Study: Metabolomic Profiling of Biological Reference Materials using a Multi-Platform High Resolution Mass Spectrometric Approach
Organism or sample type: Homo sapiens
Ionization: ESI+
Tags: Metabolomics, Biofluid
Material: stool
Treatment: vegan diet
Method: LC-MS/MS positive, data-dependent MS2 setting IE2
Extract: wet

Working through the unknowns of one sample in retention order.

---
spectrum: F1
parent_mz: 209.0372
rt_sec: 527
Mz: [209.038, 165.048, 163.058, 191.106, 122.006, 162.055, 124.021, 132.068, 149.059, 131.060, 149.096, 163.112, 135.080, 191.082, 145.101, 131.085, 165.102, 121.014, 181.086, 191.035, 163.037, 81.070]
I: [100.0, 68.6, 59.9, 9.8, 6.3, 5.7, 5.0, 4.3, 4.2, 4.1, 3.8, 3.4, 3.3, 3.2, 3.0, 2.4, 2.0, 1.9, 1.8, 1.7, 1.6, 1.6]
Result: Ion formula probably C9H9N2O2S+.

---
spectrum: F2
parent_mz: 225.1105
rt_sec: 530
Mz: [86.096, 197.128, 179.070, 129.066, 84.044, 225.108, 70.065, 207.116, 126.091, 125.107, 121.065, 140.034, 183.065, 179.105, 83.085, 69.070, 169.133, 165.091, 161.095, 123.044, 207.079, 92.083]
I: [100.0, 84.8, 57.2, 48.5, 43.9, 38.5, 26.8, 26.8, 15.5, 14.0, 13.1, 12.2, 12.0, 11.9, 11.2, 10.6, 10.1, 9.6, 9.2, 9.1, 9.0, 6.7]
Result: Precursor loses C3H6 to 183.065, CH2O2 to 179.105, C2H6O to 179.070. Fragments with one fitting formula: 123.044 C7H7O2+, 121.065 C8H9O+, 86.096 C5H12N+, 83.085 C6H11+, 70.065 C4H8N+, 69.070 C5H9+.

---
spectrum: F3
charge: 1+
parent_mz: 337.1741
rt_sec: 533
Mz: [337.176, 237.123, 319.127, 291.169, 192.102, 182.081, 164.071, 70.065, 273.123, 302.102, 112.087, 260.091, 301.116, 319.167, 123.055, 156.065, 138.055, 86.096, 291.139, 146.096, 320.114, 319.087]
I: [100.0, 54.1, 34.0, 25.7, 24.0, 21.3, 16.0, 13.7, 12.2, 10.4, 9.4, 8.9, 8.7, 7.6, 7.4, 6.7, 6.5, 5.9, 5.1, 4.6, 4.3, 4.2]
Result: Precursor loses CH2O2 to 291.169. Fragments with one fitting formula: 156.065 C7H10NO3+, 146.096 C10H12N+, 138.055 C7H8NO2+, 123.055 C6H7N2O+, 112.087 C5H10N3+, 86.096 C5H12N+, 70.065 C4H8N+.

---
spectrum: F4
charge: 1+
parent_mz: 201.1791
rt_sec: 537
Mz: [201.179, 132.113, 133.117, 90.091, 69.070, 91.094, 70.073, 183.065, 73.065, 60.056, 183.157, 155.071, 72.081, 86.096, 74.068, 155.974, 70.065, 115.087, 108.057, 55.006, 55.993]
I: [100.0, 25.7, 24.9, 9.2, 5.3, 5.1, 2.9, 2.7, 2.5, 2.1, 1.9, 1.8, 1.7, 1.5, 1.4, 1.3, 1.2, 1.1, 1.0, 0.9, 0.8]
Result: Likely formula C10H21N3O ([M+H]+, ion C10H22N3O+). Class: Organonitrogen compounds. What was isolated is the M+1 isotope of that ion.

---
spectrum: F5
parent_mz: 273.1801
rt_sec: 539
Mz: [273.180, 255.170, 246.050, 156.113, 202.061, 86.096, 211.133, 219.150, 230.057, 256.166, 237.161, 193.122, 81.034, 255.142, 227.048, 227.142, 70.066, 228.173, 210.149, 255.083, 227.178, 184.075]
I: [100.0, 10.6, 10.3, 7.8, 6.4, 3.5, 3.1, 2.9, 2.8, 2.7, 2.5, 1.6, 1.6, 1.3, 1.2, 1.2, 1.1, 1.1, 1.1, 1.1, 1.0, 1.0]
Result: Ion formula probably C13H25N2O4+.

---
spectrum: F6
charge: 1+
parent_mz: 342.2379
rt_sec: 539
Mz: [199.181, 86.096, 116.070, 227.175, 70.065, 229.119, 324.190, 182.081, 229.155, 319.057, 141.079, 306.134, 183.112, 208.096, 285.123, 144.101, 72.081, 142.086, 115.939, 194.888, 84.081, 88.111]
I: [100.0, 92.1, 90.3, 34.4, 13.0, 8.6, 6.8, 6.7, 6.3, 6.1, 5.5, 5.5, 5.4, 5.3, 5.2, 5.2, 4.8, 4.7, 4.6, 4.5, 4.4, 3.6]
ann: ["C11H23N2O+", "C5H12N+", "C5H10NO2+", "C12H23N2O2+", "C4H8N+", null, null, "C9H12NO3+", "C11H21N2O3+", null, null, null, "C9H15N2O2+", null, null, "C7H14NO2+", "C4H10N+", "C7H12NO2+", null, null, "C5H10N+", null]
Result: [M+H]+ of C17H31N3O4; a weak lead is Ile-Ile-Pro, CCC(C)C(N)C(=O)NC(C(=O)N1CCCC1C(=O)O)C(C)CC or something close to it. Class: Carboxylic acids and derivatives.
Chance of each structure for C17H31N3O4 [M+H]+: Ile-Ile-Pro, CCC(C)C(N)C(=O)NC(C(=O)N1CCCC1C(=O)O)C(C)CC, p=0.25; Ile-Leu-Pro, CCC(C)C(N)C(=O)NC(CC(C)C)C(=O)N1CCCC1C(=O)O, p=0.08; Leu-Ile-Pro, CCC(C)C(NC(=O)C(N)CC(C)C)C(=O)N1CCCC1C(=O)O, p=0.05; Leu-Leu-Pro, CC(C)CC(N)C(=O)NC(CC(C)C)C(=O)N1CCCC1C(=O)O, p=0.05; none of these, p=0.57

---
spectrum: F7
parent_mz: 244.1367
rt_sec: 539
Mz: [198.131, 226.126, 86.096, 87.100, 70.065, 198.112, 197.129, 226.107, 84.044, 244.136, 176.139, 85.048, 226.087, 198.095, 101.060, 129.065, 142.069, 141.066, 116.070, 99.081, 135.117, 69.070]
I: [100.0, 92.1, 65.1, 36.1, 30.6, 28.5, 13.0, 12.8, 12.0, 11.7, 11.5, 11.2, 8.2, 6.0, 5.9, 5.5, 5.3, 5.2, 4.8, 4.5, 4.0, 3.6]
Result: The ion is C11H19N2O4+. What was isolated is the M+1 isotope of that ion.

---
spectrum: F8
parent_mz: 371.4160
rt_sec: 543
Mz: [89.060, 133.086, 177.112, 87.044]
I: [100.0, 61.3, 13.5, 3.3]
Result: Fragments with one fitting formula: 133.086 C6H13O3+, 89.060 C4H9O2+.

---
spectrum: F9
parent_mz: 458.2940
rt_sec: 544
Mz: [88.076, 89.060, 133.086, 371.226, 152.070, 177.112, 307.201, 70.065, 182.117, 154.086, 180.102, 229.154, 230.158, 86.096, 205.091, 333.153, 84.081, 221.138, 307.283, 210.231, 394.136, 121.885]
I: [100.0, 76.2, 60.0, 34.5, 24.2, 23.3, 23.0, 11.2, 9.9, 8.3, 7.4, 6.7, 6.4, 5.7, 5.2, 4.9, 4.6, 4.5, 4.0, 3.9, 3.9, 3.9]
ann: ["C4H10NO+", "C4H9O2+", "C6H13O3+", "C16H35O9+ loss of C4H9NO", "C8H10NO2+", "C8H17O4+", null, "C4H8N+", "C10H16NO2+", "C8H12NO2+", "C10H14NO2+", null, null, "C5H12N+", null, null, "C5H10N+", "C10H21O5+", null, null, null, null]
Result: Ion formula probably C20H44NO10+. Another ion of the same compound would help confirm this.

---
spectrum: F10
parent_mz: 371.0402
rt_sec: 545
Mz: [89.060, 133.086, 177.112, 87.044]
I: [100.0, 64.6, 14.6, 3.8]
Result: Fragments with one fitting formula: 133.086 C6H13O3+, 89.060 C4H9O2+.

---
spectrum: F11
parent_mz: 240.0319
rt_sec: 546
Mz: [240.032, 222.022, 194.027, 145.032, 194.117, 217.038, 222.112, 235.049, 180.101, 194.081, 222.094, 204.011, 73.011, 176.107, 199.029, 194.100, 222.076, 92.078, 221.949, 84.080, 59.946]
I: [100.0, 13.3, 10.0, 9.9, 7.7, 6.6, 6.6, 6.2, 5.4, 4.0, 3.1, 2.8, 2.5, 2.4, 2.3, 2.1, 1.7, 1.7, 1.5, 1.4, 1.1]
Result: Likely formula C10H9NO4S ([M+H]+, ion C10H10NO4S+).

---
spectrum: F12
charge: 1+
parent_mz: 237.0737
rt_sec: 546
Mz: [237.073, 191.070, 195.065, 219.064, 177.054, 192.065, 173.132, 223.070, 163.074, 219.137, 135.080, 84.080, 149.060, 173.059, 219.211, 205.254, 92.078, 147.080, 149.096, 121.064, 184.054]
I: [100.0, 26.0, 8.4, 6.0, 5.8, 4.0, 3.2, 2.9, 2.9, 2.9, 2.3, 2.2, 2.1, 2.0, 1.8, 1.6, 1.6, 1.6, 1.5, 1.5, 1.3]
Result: Ion formula probably C10H14NaO5+. Another ion of the same compound would help confirm this.

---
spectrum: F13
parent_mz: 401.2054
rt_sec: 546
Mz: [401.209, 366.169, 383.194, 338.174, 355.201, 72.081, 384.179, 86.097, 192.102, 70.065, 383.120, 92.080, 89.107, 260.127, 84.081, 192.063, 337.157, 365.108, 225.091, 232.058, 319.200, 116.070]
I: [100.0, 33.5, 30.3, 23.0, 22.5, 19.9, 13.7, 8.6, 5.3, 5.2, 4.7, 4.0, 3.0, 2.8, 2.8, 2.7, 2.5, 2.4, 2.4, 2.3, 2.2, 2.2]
ann: ["C22H29N2O5+ (precursor)", "C22H24NO4+ loss of H2O + NH3", null, "C21H24NO3+ loss of CH5NO2", "C21H27N2O3+ loss of CH2O2", "C4H10N+", "C22H26NO5+ loss of NH3", "C5H12N+", "C11H14NO2+", "C4H8N+", null, null, "C4H13N2+", "C15H18NO3+", "C5H10N+", null, null, null, "C15H13O2+", null, null, "C5H10NO2+"]
Result: Likely formula C22H28N2O5 ([M+H]+, ion C22H29N2O5+).

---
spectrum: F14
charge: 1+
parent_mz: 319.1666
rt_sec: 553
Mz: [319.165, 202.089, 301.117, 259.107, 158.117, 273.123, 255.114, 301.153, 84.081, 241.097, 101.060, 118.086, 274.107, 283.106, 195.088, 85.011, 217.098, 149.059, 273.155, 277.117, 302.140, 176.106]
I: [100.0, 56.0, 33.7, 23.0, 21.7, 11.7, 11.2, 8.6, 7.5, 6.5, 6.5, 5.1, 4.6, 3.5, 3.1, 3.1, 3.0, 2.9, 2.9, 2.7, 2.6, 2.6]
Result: Fragments with one fitting formula: 158.117 C8H16NO2+, 118.086 C5H12NO2+, 101.060 C5H9O2+, 84.081 C5H10N+.

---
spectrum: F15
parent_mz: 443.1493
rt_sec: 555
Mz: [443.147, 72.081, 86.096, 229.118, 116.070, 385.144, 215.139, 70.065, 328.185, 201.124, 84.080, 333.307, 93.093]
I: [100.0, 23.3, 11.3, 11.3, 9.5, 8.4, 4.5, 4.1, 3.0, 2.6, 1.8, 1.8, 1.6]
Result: Tentative formulas, best first: C15H27N2O13+, score 0.53. Top candidate: [M+H]+ of C15H26N2O13. Under C15H27N2O13+: peaks explained: 385.144 C13H25N2O11+, 229.118 C10H17N2O4+, 215.139 C10H19N2O3+, 201.124 C9H17N2O3+, 116.070 C5H10NO2+, 86.096 C5H12N+, 84.080 C5H10N+, 72.081 C4H10N+, 70.065 C4H8N+.
